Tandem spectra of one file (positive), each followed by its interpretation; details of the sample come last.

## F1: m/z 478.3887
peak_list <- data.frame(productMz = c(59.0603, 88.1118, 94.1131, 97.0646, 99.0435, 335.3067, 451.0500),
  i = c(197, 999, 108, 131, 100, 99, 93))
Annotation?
Ion formula probably C29H52NO4+. The spectrum may be mixed. RT 6.3 min. Collision energy 30.
Peak formulas, by exact mass: 88.1118 = C5H14N+; 97.0646 = C6H9O+; 99.0435 = C5H7O2+

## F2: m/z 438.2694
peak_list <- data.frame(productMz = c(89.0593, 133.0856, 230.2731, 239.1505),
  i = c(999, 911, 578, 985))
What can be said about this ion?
Ion formula probably C20H40NO9+. This ion alone may not settle the call. The spectrum may be mixed. RT 6.3 min. Collision energy 30.
Peak formulas, by exact mass: 89.0593 = C4H9O2+; 133.0856 = C6H13O3+; 239.1505 = C13H21NO3+•

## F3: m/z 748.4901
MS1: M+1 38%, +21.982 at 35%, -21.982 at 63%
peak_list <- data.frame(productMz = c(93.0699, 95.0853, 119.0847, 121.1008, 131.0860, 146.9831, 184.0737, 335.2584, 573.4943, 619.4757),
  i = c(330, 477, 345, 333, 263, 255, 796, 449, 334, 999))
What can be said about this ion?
Ion formula probably C42H71NO8P+. A better scan would help confirm this. RT 6.3 min. Collision energy 30.
Peak formulas, by exact mass: 93.0699 = C7H9+; 95.0853 = C7H11+; 119.0847 = C9H11+; 121.1008 = C9H13+; 131.0860 = C10H11+; 146.9831 = C4H4O4P+; 184.0737 = C5H15NO4P+

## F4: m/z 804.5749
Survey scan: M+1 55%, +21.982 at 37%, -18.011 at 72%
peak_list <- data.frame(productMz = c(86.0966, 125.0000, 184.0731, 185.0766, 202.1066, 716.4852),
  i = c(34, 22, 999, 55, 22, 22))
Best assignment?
Ion formula probably C43H83NO10P+. RT 6.3 min. Collision energy 30.
Peak formulas, by exact mass: 184.0731 = C5H15NO4P+

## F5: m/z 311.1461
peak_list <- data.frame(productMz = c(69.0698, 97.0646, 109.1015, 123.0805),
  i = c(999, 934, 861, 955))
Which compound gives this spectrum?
Ion formula probably C14H24NaO6+. This ion alone may not settle the call. The spectrum may be mixed. RT 6.3 min. Collision energy 30.
Peak formulas, by exact mass: 69.0698 = C5H9+; 97.0646 = C6H9O+; 109.1015 = C8H13+; 123.0805 = C8H11O+

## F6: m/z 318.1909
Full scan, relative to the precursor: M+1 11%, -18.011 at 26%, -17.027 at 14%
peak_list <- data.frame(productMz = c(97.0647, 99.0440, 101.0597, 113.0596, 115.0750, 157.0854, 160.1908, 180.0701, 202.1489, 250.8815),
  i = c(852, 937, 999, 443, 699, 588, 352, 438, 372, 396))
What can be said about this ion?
Ion formula probably C15H28NO6+. RT 6.4 min. Collision energy 30.
Peak formulas, by exact mass: 97.0647 = C6H9O+; 99.0440 = C5H7O2+; 101.0597 = C5H9O2+; 113.0596 = C6H9O2+; 115.0750 = C6H11O2+; 157.0854 = C8H13O3+

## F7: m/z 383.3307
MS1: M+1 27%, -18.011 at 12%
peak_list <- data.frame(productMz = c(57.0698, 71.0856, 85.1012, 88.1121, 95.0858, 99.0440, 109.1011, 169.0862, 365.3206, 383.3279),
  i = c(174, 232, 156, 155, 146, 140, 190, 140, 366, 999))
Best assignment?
Ion formula probably C27H43O+. RT 6.4 min. Collision energy 30.
Possible structures for C27H42O [M+H]+ (probability): CC(C)CCCC(C)C1CCC2C3=CC=C4CC(O)CCC4(C)C3=CCC21C, p=0.07; CC(C)CCCC(C)C1CCC2C3=CC=C4CC(O)CCC4(C)C3C=CC21C, p=0.04; Cc1cc2c(c3c1C(C(C)CCCC(C)C)CC3)CCC1CC(O)CCC21C, p=0.04; CC(C)CCCC(C)C1CCC2C3=CC=C4C=C(O)CCC4(C)C3CCC21C, p=0.03; other, p=0.82
Peak formulas, by exact mass: 57.0698 = C4H9+; 71.0856 = C5H11+; 85.1012 = C6H13+; 95.0858 = C7H11+; 109.1011 = C8H13+; 365.3206 = C27H41+ (loss of H2O); 383.3279 = C27H43O+ precursor

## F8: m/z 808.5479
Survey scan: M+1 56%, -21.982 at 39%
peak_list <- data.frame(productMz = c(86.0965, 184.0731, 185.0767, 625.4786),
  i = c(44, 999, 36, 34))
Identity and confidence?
Ion formula probably C43H80NNaO9P+. This ion alone may not settle the call. RT 6.4 min. Collision energy 30.
Peak formulas, by exact mass: 86.0965 = C5H12N+

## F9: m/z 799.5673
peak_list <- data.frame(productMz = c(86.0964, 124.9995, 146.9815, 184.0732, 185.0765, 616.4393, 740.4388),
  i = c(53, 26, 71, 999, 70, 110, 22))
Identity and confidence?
Probably PC 36:4;O, C44H80NO9P, as [M+H]+. What was isolated is the M+1 isotope of that ion. The spectrum may be mixed. RT 6.4 min. Collision energy 30.

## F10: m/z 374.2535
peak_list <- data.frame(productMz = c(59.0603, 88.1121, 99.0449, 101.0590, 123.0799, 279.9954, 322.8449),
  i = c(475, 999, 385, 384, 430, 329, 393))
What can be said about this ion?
Ion formula probably C19H36NO6+. A better scan would help confirm this. The spectrum may be mixed. RT 6.4 min. Collision energy 30.
Peak formulas, by exact mass: 88.1121 = C5H14N+; 101.0590 = C5H9O2+; 123.0799 = C8H11O+

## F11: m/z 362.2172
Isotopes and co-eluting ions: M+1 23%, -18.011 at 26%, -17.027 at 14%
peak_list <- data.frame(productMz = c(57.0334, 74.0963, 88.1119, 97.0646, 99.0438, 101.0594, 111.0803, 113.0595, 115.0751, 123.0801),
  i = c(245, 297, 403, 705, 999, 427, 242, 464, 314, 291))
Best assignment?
Ion formula probably C17H32NO7+. RT 6.4 min. Collision energy 30.
Possible structures for C17H28O7 [M+NH4]+ (probability): Monic acid A, CC(=CC(=O)O)CC1OCC(CC2OC2C(C)C(C)O)C(O)C1O, p=0.15; other, p=0.85
Peak formulas, by exact mass: 57.0334 = C3H5O+; 74.0963 = C4H12N+; 88.1119 = C5H14N+; 97.0646 = C6H9O+; 99.0438 = C5H7O2+; 101.0594 = C5H9O2+; 111.0803 = C7H11O+; 113.0595 = C6H9O2+; 115.0751 = C6H11O2+; 123.0801 = C8H11O+

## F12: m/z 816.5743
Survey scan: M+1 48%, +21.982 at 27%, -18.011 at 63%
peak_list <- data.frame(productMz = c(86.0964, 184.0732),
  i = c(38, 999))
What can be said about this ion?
Probably PC 36:3;O2, C44H82NO10P, as [M+H]+. RT 6.4 min. Collision energy 30.
Peak formulas, by exact mass: 184.0732 = C5H15NO4P+

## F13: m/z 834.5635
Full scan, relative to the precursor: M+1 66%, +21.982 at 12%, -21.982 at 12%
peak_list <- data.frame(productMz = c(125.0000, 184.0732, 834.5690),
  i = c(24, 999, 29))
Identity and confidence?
Ion formula probably C47H81NO9P+. RT 6.4 min. Collision energy 30.
Peak formulas, by exact mass: 184.0732 = C5H15NO4P+; 834.5690 = C47H81NO9P+ precursor

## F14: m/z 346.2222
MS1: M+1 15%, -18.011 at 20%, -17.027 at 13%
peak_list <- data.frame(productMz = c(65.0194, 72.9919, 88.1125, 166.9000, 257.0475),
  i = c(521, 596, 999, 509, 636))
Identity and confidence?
The ion is C17H32NO6+. A better scan would help confirm this. Some main peaks are unassigned, so the spectrum may be mixed. RT 6.4 min. Collision energy 30.

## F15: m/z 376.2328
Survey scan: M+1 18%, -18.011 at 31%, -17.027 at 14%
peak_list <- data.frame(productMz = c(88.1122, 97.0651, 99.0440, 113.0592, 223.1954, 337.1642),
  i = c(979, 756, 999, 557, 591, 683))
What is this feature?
Ion formula probably C18H34NO7+. RT 6.4 min. Collision energy 30.
Peak formulas, by exact mass: 88.1122 = C5H14N+; 97.0651 = C6H9O+; 99.0440 = C5H7O2+; 113.0592 = C6H9O2+

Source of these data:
Organism or sample type: Caenorhabditis elegans
Instrument: Thermo Orbitrap ID-X Tribrid
Genotype: wild type
Method: positive mode lipidomics, C18
Time: day 1 adult
Medium: NGM plates with OP50, 51 mM NaCl
Material: whole worms (day 1 adults)
Run details: sample source: C.Elegans tissue
Title: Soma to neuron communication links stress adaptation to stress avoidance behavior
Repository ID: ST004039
